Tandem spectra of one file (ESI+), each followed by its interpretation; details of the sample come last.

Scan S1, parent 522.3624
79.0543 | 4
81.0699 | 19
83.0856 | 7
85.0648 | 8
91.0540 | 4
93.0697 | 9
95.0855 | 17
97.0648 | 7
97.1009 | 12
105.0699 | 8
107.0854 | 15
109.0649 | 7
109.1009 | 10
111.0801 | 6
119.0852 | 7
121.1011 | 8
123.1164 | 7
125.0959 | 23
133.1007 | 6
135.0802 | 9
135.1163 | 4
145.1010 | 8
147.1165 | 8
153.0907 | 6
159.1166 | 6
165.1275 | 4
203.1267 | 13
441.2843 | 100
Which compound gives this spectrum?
Fragments with one fitting formula: 159.1166 C12H15+, 147.1165 C11H15+, 135.0802 C9H11O+, 125.0959 C8H13O+, 123.1164 C9H15+, 121.1011 C9H13+, 119.0852 C9H11+, 111.0801 C7H11O+, 109.1009 C8H13+, 109.0649 C7H9O+, 107.0854 C8H11+, 105.0699 C8H9+, 97.1009 C7H13+, 97.0648 C6H9O+, 95.0855 C7H11+, 93.0697 C7H9+, 85.0648 C5H9O+, 83.0856 C6H11+, 81.0699 C6H9+. tR 10.5 min.

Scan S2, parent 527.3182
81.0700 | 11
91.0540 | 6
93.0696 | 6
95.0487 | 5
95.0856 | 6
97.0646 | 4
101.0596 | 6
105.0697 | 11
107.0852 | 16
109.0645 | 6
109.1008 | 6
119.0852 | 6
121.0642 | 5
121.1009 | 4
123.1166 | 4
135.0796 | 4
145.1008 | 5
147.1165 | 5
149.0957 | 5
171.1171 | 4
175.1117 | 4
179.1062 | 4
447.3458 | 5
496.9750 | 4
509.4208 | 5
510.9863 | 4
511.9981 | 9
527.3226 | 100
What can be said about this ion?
Fragments with one fitting formula: 171.1171 C13H15+, 149.0957 C10H13O+, 147.1165 C11H15+, 123.1166 C9H15+, 121.1009 C9H13+, 121.0642 C8H9O+, 119.0852 C9H11+, 109.1008 C8H13+, 109.0645 C7H9O+, 107.0852 C8H11+, 105.0697 C8H9+, 101.0596 C5H9O2+, 97.0646 C6H9O+, 95.0856 C7H11+, 95.0487 C6H7O+, 93.0696 C7H9+, 91.0540 C7H7+, 81.0700 C6H9+. Often a marker: 91.0540 (benzyl or tropylium); isomers are possible. tR 10.5 min.

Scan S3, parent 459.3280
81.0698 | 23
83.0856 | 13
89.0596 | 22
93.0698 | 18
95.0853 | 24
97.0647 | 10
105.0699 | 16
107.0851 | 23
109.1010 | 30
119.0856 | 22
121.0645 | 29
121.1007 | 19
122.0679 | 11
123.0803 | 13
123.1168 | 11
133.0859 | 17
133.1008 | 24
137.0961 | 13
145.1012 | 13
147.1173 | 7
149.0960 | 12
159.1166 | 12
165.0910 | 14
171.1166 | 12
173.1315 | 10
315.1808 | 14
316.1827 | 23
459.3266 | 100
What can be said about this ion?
Fragments with one fitting formula: 171.1166 C13H15+, 165.0910 C10H13O2+, 159.1166 C12H15+, 149.0960 C10H13O+, 137.0961 C9H13O+, 123.1168 C9H15+, 123.0803 C8H11O+, 121.1007 C9H13+, 121.0645 C8H9O+, 119.0856 C9H11+, 109.1010 C8H13+, 107.0851 C8H11+, 105.0699 C8H9+, 97.0647 C6H9O+, 95.0853 C7H11+, 93.0698 C7H9+, 89.0596 C4H9O2+, 83.0856 C6H11+, 81.0698 C6H9+. Often a marker: 89.0596 (polyethylene glycol unit); isomers are possible. tR 10.6 min.
